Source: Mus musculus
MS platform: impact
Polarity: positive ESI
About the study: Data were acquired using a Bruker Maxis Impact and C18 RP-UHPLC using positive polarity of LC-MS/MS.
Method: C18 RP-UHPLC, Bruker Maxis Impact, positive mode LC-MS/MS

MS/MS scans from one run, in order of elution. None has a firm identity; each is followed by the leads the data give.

{"Spectrum": "S1", "SelectedIonMz": 594.3142, "RtSeconds": 202, "mass_to_charge": [86.0959, 102.0534, 120.0793, 132.0978, 136.0730, 159.0897, 173.1231, 183.1102, 183.1464, 187.0700, 189.0854, 199.0674, 201.1212, 207.1104, 217.0937, 218.0828, 229.1193, 231.1707, 235.1059, 276.1365, 316.1477, 335.1625, 346.1375, 347.1429, 364.1494, 365.1475, 435.2268, 463.2172], "height": [165, 371, 818, 117, 164, 83, 100, 189, 123, 114, 176, 115, 307, 350, 782, 83, 133, 194, 288, 124, 179, 90, 1000, 171, 617, 86, 220, 222], "assignment": ["C5H12N+", "C4H8NO2+", "C8H10N+", "", "", "C10H11N2+", "", "C9H15N2O2+", "C10H19N2O+", "C7H11N2O4+", "C7H13N2O4+", "", "C9H17N2O3+", "C11H15N2O2+", "", "", "C15H17O2+", "", "C12H15N2O3+", "C19H18NO+", "C13H22N3O6+", "", "C17H20N3O5+", "", "C17H22N3O6+", "", "", ""]}
Annotation: Ion formula probably C28H44N5O9+. Estimated probability 0.56.
Structure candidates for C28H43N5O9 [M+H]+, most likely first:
  23% CC(C)CC(NC(=O)C(NC(=O)C(N)CCC(=O)O)C(C)C)C(=O)NC(Cc1ccccc1)C(=O)NC(CO)C(=O)O
  77% other

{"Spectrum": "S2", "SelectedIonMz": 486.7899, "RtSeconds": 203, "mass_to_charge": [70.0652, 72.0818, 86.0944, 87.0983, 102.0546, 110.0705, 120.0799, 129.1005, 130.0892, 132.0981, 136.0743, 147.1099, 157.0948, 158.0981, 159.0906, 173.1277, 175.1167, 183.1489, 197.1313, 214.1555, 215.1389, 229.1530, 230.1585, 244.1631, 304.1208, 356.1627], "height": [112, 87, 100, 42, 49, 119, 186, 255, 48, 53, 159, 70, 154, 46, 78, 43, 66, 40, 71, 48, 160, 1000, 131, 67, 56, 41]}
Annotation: Fragments with one fitting formula: 147.1099 C6H15N2O2+, 120.0799 C8H10N+, 86.0944 C5H12N+, 70.0652 C4H8N+. Often a marker: 120.0799 (phenylalanine immonium); isomers are possible.

{"Spectrum": "S3", "SelectedIonMz": 505.3022, "RtSeconds": 205, "mass_to_charge": [70.0650, 86.0958, 136.0739, 183.1477, 229.1530, 230.1561, 249.1579], "height": [83, 55, 397, 46, 1000, 143, 121], "assignment": ["C4H8N+", "C5H12N+", "C8H10NO+", "C10H19N2O+", "C11H21N2O3+", "", "C14H21N2O2+"]}
Annotation: [M+H]+ of C26H40N4O6; a weak lead is CCC(C)C(NC(=O)C1CCCN1C(=O)C(NC(=O)C(N)Cc1ccc(O)cc1)C(C)CC)C(=O)O or something close to it. Estimated probability 0.53.

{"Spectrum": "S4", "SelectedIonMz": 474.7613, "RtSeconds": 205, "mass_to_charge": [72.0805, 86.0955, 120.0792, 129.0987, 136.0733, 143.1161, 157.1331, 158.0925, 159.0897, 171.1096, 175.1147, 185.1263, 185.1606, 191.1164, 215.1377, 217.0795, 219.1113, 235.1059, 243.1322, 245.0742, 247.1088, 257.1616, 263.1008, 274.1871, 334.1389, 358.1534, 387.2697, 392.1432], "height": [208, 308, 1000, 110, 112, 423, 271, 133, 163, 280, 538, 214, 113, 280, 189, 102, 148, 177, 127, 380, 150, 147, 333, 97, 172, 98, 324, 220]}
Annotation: Fragments with one fitting formula: 157.1331 C8H17N2O+, 86.0955 C5H12N+, 72.0805 C4H10N+. Often a marker: 86.0955 (leucine or isoleucine immonium); isomers are possible.

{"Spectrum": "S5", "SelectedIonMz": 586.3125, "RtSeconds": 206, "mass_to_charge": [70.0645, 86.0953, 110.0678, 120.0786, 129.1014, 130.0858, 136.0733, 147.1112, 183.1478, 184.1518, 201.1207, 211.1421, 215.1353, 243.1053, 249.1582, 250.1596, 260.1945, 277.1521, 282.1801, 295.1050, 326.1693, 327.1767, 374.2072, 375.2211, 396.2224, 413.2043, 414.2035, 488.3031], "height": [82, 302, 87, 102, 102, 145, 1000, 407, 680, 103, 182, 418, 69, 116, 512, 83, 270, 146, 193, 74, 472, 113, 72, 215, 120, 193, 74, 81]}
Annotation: Fragments with one fitting formula: 86.0953 C5H12N+, 70.0645 C4H8N+. Often a marker: 86.0953 (leucine or isoleucine immonium); isomers are possible.

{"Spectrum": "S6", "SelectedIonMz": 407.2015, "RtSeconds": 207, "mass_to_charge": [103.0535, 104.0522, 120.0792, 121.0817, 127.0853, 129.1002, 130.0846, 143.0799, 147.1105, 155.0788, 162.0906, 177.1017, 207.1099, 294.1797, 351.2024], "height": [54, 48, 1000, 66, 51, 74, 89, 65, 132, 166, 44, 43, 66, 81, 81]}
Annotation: Fragments with one fitting formula: 147.1105 C6H15N2O2+, 103.0535 C8H7+.

{"Spectrum": "S7", "SelectedIonMz": 504.2615, "RtSeconds": 207, "mass_to_charge": [70.0654, 86.0957, 110.0696, 120.0801, 130.0615, 132.1005, 136.0737, 137.0781, 155.0793, 159.0904, 167.0918, 178.0587, 183.1477, 195.0862, 196.0895, 201.1198, 203.1382, 223.1540, 226.1163, 229.1527, 230.1567, 233.1623, 249.1588, 263.1485, 308.1679, 357.2086, 366.1794, 423.1967], "height": [116, 244, 323, 111, 53, 252, 468, 65, 169, 65, 325, 214, 109, 664, 70, 85, 55, 49, 109, 1000, 82, 49, 125, 71, 182, 86, 53, 115], "assignment": ["", "", "", "", "", "", "", "", "", "", "", "", "", "", "", "", "", "", "", "", "", "", "C19H21+", "", "C13H26NO7+", "", "", "C19H35O8S+ (C5H7N lost)"]}
Annotation: Ion formula probably C24H42NO8S+. This spectrum alone may not be enough to confirm it. Estimated probability 0.62.

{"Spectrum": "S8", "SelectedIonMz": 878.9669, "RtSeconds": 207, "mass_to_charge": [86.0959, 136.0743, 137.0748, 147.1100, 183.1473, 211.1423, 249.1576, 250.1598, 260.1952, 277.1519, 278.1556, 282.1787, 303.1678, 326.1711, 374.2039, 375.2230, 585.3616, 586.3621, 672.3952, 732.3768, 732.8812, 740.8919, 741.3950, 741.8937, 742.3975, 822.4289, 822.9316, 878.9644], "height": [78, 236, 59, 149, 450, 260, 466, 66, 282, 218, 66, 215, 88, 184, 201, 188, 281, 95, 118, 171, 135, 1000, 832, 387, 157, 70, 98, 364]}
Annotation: Fragments with one fitting formula: 147.1100 C6H15N2O2+, 86.0959 C5H12N+.

{"Spectrum": "S9", "SelectedIonMz": 473.2795, "RtSeconds": 209, "mass_to_charge": [70.0646, 86.0956, 112.0847, 120.0790, 121.0818, 136.0751, 143.1156, 157.0943, 158.0904, 159.0904, 167.0818, 171.1110, 173.1273, 175.1161, 185.0898, 185.1646, 187.1419, 201.1213, 215.1148, 217.1329, 232.1410, 280.1636, 298.1737, 314.1820, 314.6922, 315.1918, 331.2054, 444.2946], "height": [87, 115, 60, 1000, 86, 87, 507, 162, 74, 69, 73, 176, 181, 122, 270, 54, 59, 200, 120, 57, 124, 106, 108, 89, 284, 71, 150, 79], "assignment": ["C4H8N+", "C5H12N+", "C5H10N3+", "C8H10N+", "", "C8H10NO+", "C7H15N2O+", "C7H13N2O2+", "C6H12N3O2+", "C10H11N2+", "C5H15N2O2S+", "C8H15N2O2+", "C8H17N2O2+", "C6H15N4O2+", "C8H13N2O3+", "C10H21N2O+", "C9H19N2O2+", "C9H17N2O3+", "C13H15N2O+", "", "C13H18N3O+", "", "", "", "", "C20H27O3+", "", ""]}
Annotation: Likely formula C22H40N4O5S ([M+H]+, ion C22H41N4O5S+). A better scan would help confirm this. Estimated probability 0.77.

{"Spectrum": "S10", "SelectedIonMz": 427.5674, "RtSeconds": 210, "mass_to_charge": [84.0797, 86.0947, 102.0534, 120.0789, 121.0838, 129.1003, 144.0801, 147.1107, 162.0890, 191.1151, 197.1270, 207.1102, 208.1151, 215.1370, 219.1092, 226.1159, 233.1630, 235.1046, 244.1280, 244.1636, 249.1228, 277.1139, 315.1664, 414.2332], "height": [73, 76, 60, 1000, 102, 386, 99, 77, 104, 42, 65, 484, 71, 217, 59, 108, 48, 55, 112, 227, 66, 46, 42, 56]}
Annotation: Fragments with one fitting formula: 144.0801 C10H10N+, 102.0534 C4H8NO2+, 86.0947 C5H12N+, 84.0797 C5H10N+.

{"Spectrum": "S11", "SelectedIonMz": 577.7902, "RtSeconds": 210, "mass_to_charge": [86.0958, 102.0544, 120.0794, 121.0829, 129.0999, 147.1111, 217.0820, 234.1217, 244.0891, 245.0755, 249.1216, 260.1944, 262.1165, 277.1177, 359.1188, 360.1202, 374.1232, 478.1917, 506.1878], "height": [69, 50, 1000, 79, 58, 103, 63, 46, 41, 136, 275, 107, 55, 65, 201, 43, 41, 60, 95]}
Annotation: Fragments with one fitting formula: 102.0544 C4H8NO2+, 86.0958 C5H12N+.

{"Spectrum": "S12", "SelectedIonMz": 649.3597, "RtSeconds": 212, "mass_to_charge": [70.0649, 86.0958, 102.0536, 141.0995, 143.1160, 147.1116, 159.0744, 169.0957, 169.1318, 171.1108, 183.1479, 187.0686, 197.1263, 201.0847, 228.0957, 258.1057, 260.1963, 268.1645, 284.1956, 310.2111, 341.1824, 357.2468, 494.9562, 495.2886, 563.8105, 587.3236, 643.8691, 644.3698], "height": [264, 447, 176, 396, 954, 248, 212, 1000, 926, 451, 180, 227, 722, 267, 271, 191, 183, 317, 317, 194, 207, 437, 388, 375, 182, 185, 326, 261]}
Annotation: Fragments with one fitting formula: 102.0536 C4H8NO2+, 86.0958 C5H12N+, 70.0649 C4H8N+. Often a marker: 86.0958 (leucine or isoleucine immonium), 70.0649 (proline immonium); isomers are possible.

{"Spectrum": "S13", "SelectedIonMz": 303.1688, "RtSeconds": 212, "mass_to_charge": [120.0791, 124.0734, 125.0778, 137.0570, 138.0883, 162.0881, 180.1004, 181.1022, 245.0665], "height": [136, 365, 46, 43, 87, 84, 1000, 103, 51], "assignment": ["C8H10N+", "C7H10NO+", "", "C8H9O2+", "", "C10H12NO+", "C10H14NO2+", "", ""]}
Annotation: Ion formula probably C17H23N2O3+. Estimated probability 0.53.

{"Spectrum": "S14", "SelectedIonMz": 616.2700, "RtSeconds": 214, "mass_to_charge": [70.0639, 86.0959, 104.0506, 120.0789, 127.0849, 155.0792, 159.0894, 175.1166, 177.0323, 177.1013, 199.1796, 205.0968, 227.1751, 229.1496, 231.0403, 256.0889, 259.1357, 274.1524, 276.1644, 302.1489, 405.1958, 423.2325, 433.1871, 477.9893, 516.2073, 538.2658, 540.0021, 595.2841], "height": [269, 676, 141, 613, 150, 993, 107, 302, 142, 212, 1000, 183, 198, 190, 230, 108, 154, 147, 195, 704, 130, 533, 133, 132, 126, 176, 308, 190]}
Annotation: Fragments with one fitting formula: 86.0959 C5H12N+, 70.0639 C4H8N+. Often a marker: 86.0959 (leucine or isoleucine immonium), 70.0639 (proline immonium); isomers are possible.

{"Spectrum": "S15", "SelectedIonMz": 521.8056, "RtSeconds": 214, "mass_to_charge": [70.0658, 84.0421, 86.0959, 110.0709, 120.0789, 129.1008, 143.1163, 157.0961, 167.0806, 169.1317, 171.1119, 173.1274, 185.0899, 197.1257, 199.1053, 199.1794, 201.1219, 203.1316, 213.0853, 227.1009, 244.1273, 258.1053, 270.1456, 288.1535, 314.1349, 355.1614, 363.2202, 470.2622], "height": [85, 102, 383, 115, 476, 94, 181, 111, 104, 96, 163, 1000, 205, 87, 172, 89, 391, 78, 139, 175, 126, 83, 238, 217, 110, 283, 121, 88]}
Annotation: Fragments with one fitting formula: 86.0959 C5H12N+, 70.0658 C4H8N+. Often a marker: 86.0959 (leucine or isoleucine immonium); isomers are possible.
